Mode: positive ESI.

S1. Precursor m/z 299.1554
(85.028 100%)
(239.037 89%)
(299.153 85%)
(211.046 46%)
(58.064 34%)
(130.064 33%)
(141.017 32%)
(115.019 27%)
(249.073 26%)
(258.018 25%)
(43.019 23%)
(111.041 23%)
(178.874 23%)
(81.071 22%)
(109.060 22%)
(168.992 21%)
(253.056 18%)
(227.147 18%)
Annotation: Fragments with one fitting formula: 85.028 C4H5O2+, 58.064 C3H8N+, 43.019 C2H3O+. No formula scored well. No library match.

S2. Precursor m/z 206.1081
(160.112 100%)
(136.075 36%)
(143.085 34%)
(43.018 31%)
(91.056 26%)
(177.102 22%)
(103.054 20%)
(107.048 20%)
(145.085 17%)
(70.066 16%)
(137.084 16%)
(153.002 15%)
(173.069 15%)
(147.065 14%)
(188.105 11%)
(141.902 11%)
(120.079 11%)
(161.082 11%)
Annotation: Fragments with one fitting formula: 143.085 C11H11+. No formula scored well. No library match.

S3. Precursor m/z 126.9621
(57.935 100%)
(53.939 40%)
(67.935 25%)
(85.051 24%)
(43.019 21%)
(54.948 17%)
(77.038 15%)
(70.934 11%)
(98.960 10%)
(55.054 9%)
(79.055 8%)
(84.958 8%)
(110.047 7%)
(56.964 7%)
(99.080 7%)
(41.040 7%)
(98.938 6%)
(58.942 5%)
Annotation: Reads as inorganic or metal-containing ion.

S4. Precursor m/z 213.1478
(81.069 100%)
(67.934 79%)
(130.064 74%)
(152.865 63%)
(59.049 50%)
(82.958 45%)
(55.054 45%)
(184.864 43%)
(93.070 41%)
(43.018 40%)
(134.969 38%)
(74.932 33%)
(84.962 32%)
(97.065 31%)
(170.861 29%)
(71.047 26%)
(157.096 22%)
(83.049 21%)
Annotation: Tentative composition C12H21O3+. Much of the strong signal is not assigned to this ion.

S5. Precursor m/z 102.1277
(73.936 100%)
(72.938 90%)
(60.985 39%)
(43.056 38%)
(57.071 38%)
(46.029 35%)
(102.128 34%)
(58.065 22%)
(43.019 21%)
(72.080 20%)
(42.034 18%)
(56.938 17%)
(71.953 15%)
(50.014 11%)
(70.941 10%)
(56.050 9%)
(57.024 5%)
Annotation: Tentative composition C6H16N+. Much of the strong signal is not assigned to this ion.

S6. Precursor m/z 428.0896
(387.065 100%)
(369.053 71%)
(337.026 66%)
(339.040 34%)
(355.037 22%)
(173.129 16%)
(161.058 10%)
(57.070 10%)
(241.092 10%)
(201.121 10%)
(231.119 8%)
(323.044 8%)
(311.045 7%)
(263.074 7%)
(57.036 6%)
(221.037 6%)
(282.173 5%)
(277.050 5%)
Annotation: Neutral losses: C3H9NO2 to 337.026. Fragments with one fitting formula: 57.070 C4H9+. No formula scored well. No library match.

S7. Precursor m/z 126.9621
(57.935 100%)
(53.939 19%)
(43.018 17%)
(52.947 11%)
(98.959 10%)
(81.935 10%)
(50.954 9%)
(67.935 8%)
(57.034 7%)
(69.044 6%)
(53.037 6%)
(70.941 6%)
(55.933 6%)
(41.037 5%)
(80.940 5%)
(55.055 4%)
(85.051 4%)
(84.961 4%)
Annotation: Reads as inorganic or metal-containing ion.

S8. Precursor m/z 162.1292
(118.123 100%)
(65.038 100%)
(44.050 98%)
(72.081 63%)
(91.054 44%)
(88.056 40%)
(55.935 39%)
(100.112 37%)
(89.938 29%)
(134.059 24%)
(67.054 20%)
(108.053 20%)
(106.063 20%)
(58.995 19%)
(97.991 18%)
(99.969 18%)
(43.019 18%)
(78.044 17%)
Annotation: Fragments with one fitting formula: 91.054 C7H7+, 67.054 C5H7+, 44.050 C2H6N+. Commonly read as 91.054 (benzyl or tropylium), though other structures fit. No formula scored well. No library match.

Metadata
Source: Homo sapiens
MS platform: 6545 Q-TOF LC/MS
Study: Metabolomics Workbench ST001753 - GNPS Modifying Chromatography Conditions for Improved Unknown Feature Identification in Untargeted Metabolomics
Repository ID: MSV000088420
